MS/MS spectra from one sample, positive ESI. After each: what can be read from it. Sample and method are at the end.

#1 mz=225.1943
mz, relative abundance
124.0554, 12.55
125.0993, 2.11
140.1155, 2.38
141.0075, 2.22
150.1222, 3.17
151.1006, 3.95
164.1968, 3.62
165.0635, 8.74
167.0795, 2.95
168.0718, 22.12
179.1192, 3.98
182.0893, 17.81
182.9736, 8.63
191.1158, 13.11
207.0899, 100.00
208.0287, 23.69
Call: Ion formula probably C13H25N2O+. Much of the strong signal is not assigned to this ion. Eluted at 89.7 min.

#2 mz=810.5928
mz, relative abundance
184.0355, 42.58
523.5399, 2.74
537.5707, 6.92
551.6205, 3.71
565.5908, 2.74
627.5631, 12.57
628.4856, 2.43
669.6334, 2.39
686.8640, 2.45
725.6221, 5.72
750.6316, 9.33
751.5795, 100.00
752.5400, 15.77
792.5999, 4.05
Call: Probably PC 38:4, C46H84NO8P, as [M+H]+. Eluted at 89.7 min.
Peak assignments: 751.5795: C44H82NO6P+•; 184.0355: C4H11NO5P+

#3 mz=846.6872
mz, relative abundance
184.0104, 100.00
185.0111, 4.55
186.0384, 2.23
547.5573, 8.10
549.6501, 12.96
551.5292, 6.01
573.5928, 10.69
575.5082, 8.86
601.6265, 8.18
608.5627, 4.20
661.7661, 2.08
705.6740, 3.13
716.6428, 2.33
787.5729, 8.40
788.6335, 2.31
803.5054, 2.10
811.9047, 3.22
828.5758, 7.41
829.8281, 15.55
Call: Ion formula probably C48H97NO8P+. Eluted at 89.6 min.

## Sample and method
Source: Mus musculus
Run details: material: lung; strain: C57BL/6J; method: LC-MS/MS lipidomics, HSS T3 column, Velos Orbitrap, positive mode
Project: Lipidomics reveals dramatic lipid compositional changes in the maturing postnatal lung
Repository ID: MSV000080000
